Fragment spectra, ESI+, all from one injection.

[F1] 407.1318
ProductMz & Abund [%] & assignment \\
80.948 & 11 &  \\
90.977 & 10 &  \\
137.061 & 24 &  \\
153.056 & 11 & C8H9O3+ \\
165.057 & 30 &  \\
180.081 & 30 &  \\
181.050 & 91 & C9H9O4+ \\
193.051 & 11 &  \\
197.083 & 10 &  \\
208.073 & 100 & C11H12O4+• \\
209.080 & 12 &  \\
225.079 & 27 &  \\
226.084 & 68 & C11H14O5+• \\
391.178 & 12 &  \\
Annotation: Ion C18H24NaO9+, likely [M+Na]+ of C18H24O9; structure open. This ion alone may not settle the call. Confidence 0.70. Observed at 3.1 min.

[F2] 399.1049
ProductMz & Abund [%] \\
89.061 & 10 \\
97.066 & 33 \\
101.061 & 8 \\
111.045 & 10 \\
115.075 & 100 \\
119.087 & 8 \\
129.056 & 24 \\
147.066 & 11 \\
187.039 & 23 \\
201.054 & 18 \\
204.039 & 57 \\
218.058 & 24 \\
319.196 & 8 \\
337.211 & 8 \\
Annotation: Low-mass fragments fit 115.075 C6H11O2+, 111.045 C6H7O2+. Observed at 3.1 min.

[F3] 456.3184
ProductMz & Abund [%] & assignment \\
87.045 & 4 & C4H7O2+ \\
89.060 & 53 & C4H9O2+ \\
95.087 & 3 &  \\
101.061 & 3 &  \\
103.040 & 4 &  \\
111.045 & 3 &  \\
115.076 & 9 &  \\
133.086 & 100 & C6H13O3+ \\
134.091 & 3 &  \\
140.069 & 3 &  \\
143.096 & 4 &  \\
191.113 & 3 &  \\
191.127 & 15 & C9H19O4+ \\
249.173 & 3 &  \\
Annotation: Tentative composition C21H46NO9+. Confidence 0.65. Observed at 3.2 min.

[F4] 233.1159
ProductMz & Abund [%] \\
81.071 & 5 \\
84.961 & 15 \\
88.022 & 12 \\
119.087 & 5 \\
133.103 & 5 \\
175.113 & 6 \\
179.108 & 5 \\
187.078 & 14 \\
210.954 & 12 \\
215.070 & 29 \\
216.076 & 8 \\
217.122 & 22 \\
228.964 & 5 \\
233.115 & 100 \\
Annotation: Tentative composition C12H18NaO3+. A better scan would help confirm this. Observed at 3.2 min.

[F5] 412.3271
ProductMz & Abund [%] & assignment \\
97.066 & 3 &  \\
101.096 & 2 &  \\
107.087 & 3 &  \\
115.075 & 18 & C6H11O2+ \\
117.091 & 100 & C6H13O2+ \\
118.096 & 8 &  \\
175.133 & 38 & C9H19O3+ \\
176.138 & 5 &  \\
218.055 & 22 &  \\
219.063 & 3 &  \\
233.175 & 12 &  \\
251.188 & 4 &  \\
367.269 & 30 & C18H39O7+ loss of C2H7N \\
368.280 & 7 &  \\
Annotation: Tentative composition C20H46NO7+. Confidence 0.59. Observed at 3.2 min.
Structure candidates for C20H42O7 [M+NH4]+, most likely first: CCOCC(C)OCC(C)OCC(C)OCC(C)OCC(C)OCC(C)O (32%) | CCOC(C)COC(C)COC(C)COC(C)COC(C)COC(C)CO (15%) | other (53%)

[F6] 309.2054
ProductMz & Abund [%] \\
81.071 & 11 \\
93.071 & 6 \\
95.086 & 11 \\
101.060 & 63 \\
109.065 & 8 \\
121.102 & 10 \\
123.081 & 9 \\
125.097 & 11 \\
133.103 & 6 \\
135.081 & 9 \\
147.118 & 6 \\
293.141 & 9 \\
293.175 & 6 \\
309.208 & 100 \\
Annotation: Tentative formulas, best first: C18H29O4+, score 0.67. Assuming C18H29O4+: fragments: 293.175 C17H25O4+, 135.081 C9H11O+, 123.081 C8H11O+, 109.065 C7H9O+, 101.060 C5H9O2+, 95.086 C7H11+, 93.071 C7H9+, 81.071 C6H9+. Observed at 3.2 min.

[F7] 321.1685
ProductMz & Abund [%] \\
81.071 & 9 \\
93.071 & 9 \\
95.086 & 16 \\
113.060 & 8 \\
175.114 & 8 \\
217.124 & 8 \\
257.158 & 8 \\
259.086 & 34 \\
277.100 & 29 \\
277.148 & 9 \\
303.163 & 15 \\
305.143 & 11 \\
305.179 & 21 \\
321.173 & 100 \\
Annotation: Low-mass fragments fit 113.060 C6H9O2+, 95.086 C7H11+. Observed at 3.2 min.

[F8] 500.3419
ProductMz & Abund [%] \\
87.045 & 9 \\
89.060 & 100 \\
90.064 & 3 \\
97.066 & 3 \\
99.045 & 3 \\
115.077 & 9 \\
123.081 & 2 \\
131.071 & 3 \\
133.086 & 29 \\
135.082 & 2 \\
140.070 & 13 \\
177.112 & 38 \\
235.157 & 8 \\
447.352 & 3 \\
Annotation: Tentative formulas, best first: C23H50NO10+, score 0.12. Low-mass fragments fit 133.086 C6H13O3+, 89.060 C4H9O2+. Possible markers: 133.086 (polyethylene glycol unit), 89.060 (polyethylene glycol unit). Observed at 3.2 min.

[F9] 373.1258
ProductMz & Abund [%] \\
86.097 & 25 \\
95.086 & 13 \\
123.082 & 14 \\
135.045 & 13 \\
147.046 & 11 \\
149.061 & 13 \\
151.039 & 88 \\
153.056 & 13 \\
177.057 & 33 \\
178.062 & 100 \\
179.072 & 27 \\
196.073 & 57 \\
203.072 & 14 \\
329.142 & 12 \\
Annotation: No annotation. Observed at 3.2 min.

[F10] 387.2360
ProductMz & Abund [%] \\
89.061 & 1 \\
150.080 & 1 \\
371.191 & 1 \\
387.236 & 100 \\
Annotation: Composition C18H36NaO7+; not identified further. This ion alone may not settle the call. Observed at 3.2 min.

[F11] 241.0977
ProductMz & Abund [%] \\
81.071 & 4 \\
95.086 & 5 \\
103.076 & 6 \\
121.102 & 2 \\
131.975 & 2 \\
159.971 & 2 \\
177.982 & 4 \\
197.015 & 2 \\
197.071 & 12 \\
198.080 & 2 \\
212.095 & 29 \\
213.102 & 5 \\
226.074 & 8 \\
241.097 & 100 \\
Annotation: Tentative formulas, best first: C14H13N2O2+, score 0.96. If right, neutral C14H12N2O2, [M+H]+. Assuming C14H13N2O2+: peaks explained: 213.102 C13H13N2O+, 197.071 C12H9N2O+, 81.071 C6H9+. Mass differences fit CO to 213.102. Observed at 3.3 min.

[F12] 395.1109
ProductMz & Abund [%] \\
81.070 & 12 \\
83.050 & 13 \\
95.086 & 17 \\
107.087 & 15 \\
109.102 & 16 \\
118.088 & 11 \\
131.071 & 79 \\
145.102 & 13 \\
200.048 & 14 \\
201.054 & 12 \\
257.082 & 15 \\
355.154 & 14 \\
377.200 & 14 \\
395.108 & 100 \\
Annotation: Low-mass fragments fit 131.071 C6H11O3+, 109.102 C8H13+, 95.086 C7H11+, 81.070 C6H9+. Observed at 3.3 min.

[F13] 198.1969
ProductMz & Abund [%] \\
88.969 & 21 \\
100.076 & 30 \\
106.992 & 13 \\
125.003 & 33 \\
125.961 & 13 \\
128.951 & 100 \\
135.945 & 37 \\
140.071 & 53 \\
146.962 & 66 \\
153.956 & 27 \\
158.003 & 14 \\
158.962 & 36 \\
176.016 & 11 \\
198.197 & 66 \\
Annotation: Unassigned. Observed at 3.3 min.

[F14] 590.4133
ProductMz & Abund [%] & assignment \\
87.044 & 14 & C4H7O2+ \\
89.060 & 100 & C4H9O2+ \\
90.064 & 3 &  \\
117.092 & 3 &  \\
131.072 & 5 &  \\
133.086 & 56 & C6H13O3+ \\
134.091 & 4 &  \\
175.099 & 3 &  \\
177.112 & 30 & C8H17O4+ \\
283.176 & 6 & C12H27O7+ \\
323.210 & 3 &  \\
Annotation: Ion C27H60NO12+, likely [M+NH4]+ of C27H56O12; structure open. Likely class: Organooxygen compounds. Confidence 0.77. Observed at 3.3 min.
Structure candidates for C27H56O12 [M+NH4]+, most likely first: CC(CO)OCC(C)OCC(C)OCC(C)OCC(C)OCCOCCOCCOCCOCCOCCO (in silico) (13%) | CCC(C)COCCOCCOCCOCCOCCOCCOCCOCCOCCOCCOCCO (7%) | CCCCCOCCOCCOCCOCCOCCOCCOCCOCCOCCOCCOCCO (3%) | other (77%)

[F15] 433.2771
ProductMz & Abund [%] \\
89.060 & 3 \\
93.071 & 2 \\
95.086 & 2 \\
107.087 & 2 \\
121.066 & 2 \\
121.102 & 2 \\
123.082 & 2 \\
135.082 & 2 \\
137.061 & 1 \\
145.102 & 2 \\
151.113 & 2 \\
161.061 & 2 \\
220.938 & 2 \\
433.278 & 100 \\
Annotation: Composition C20H42NaO8+; not identified further. This ion alone may not settle the call. Observed at 3.3 min.

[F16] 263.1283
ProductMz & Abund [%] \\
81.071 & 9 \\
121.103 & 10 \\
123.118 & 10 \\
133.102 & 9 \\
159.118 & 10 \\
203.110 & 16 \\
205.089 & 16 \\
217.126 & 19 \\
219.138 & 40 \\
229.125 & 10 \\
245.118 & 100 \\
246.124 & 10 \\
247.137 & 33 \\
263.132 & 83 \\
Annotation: Mass differences fit H2O to 245.118, CO2 to 219.138. Low-mass fragments fit 81.071 C6H9+. Observed at 3.3 min.

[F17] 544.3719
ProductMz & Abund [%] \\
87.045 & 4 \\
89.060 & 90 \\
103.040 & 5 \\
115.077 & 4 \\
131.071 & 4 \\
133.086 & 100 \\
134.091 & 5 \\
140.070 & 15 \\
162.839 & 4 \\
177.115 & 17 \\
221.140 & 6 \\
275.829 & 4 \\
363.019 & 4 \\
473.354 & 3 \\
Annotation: Low-mass fragments fit 133.086 C6H13O3+, 89.060 C4H9O2+. Possible markers: 133.086 (polyethylene glycol unit), 89.060 (polyethylene glycol unit). Observed at 3.3 min.

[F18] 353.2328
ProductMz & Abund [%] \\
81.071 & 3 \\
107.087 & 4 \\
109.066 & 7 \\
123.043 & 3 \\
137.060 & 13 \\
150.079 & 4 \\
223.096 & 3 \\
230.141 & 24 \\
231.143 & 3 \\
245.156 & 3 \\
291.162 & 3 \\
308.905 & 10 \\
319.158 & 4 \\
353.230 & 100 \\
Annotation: Tentative composition C20H33O5+. Observed at 3.3 min.

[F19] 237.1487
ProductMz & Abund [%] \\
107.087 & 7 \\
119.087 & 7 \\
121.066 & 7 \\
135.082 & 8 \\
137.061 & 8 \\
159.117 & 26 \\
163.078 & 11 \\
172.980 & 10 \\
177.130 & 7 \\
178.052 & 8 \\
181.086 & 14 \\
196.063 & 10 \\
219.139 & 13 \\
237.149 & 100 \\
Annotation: Composition C14H21O3+; not identified further. A better scan would help confirm this. Observed at 3.3 min.

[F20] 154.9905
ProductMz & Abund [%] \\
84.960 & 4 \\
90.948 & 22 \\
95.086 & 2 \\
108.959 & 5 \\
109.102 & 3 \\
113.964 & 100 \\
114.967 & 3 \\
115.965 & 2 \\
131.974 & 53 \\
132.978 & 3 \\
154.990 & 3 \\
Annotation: Reads as inorganic or metal-containing ion. Confidence 0.80. Observed at 3.3 min.

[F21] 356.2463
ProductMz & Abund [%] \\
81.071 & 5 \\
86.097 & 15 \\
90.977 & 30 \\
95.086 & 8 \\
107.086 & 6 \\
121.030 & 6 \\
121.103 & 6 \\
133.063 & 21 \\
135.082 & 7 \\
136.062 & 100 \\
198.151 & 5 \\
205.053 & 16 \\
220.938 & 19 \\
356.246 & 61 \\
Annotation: Low-mass fragments fit 136.062 C5H6N5+, 81.071 C6H9+. Possible markers: 136.062 (protonated adenine). Observed at 3.3 min.

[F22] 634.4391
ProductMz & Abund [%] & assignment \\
87.044 & 21 & C4H7O2+ \\
89.060 & 100 & C4H9O2+ \\
90.064 & 6 &  \\
117.092 & 2 &  \\
131.072 & 7 &  \\
133.086 & 78 & C6H13O3+ \\
134.091 & 2 &  \\
140.070 & 4 &  \\
175.099 & 5 &  \\
177.115 & 20 & C11H15NO+• \\
221.141 & 2 &  \\
367.238 & 2 &  \\
Annotation: Tentative composition C29H64NO13+. Confidence 0.66. Observed at 3.3 min.
Structure candidates for C29H60O13 [M+NH4]+, most likely first: CC(CO)OCC(C)OCC(C)OCC(C)OCC(C)OCCOCCOCCOCCOCCOCCOCCO (in silico) (13%) | CCC(C)COCCOCCOCCOCCOCCOCCOCCOCCOCCOCCOCCOCCO (4%) | other (83%)

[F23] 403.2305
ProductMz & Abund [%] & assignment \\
95.086 & 3 & C7H11+ \\
105.071 & 2 &  \\
119.087 & 3 &  \\
121.102 & 4 & C9H13+ \\
140.070 & 2 &  \\
207.069 & 6 &  \\
232.931 & 3 &  \\
330.203 & 8 &  \\
331.209 & 75 & C15H32NaO6+ loss of C3H4O2 \\
332.213 & 16 &  \\
369.211 & 3 &  \\
387.188 & 3 &  \\
387.243 & 13 &  \\
403.231 & 100 & C18H36NaO8+ precursor \\
Annotation: Ion C18H36NaO8+, likely [M+Na]+ of C18H36O8; structure open. Likely class: Carboxylic acids and derivatives. A better scan would help confirm this. Confidence 0.90. Observed at 3.3 min.
Structure candidates for C18H36O8 [M+Na]+, most likely first: CCC(C)COCCOCCOCCOCCOCCOCCC(=O)O (32%) | CCCCCOCCOCCOCCOCCOCCOCCC(=O)O (17%) | CC(O)COC(C)COC(C)COC(C)COC(C)COCCC(=O)O (4%) | other (47%)

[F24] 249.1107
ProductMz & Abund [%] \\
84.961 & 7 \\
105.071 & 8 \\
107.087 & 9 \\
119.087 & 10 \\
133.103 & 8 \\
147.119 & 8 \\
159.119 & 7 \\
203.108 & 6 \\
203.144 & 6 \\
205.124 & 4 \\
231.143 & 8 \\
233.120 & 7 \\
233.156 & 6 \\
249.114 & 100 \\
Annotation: No annotation. Observed at 3.4 min.

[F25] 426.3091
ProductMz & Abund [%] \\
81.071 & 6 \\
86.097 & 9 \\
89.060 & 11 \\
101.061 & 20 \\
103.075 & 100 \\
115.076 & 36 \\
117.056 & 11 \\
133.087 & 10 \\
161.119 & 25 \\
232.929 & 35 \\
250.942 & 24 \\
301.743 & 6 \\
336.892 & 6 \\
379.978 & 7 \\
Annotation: Low-mass fragments fit 115.076 C6H11O2+, 103.075 C5H11O2+, 89.060 C4H9O2+, 86.097 C5H12N+. Observed at 3.4 min.

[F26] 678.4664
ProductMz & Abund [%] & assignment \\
87.044 & 22 & C4H7O2+ \\
89.060 & 100 & C4H9O2+ \\
90.064 & 7 &  \\
117.092 & 3 &  \\
129.092 & 2 &  \\
131.072 & 11 &  \\
133.086 & 71 & C6H13O3+ \\
134.091 & 3 &  \\
140.069 & 2 &  \\
175.098 & 3 &  \\
177.112 & 22 & C8H17O4+ \\
219.125 & 2 &  \\
447.353 & 4 &  \\
551.796 & 2 &  \\
Annotation: Ion C31H68NO14+, likely [M+NH4]+ of C31H64O14; structure open. Likely class: Organooxygen compounds. A better scan would help confirm this. Confidence 0.86. Observed at 3.4 min.

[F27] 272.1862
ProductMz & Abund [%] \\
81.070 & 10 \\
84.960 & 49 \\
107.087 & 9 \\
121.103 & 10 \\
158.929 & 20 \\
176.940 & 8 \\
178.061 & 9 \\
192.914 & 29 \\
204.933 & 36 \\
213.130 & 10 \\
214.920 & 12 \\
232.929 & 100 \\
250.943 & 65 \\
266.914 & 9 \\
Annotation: Reads as inorganic or metal-containing ion. Confidence 0.80. Observed at 3.4 min.

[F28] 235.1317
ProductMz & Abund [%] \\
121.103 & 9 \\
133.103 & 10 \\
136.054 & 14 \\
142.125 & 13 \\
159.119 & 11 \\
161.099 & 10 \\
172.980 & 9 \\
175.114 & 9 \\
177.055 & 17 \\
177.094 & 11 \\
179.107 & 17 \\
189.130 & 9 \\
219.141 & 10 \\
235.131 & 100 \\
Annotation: Tentative composition C12H20NaO3+. This ion alone may not settle the call. Observed at 3.4 min.

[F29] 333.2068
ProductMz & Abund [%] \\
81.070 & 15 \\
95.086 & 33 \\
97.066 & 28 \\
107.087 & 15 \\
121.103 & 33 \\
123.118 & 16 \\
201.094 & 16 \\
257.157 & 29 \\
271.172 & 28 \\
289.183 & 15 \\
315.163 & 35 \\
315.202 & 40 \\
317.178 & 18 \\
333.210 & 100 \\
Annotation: Low-mass fragments fit 81.070 C6H9+. Observed at 3.4 min.

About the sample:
Species: Zea mays
Acquired on: Q-Exactive
Preparation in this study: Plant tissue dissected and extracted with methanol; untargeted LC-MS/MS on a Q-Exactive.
Extract: methanol
Treatment: untreated control
Material: corn plant tissue
Dataset: Corn-Bacillus Interaction V
Tags: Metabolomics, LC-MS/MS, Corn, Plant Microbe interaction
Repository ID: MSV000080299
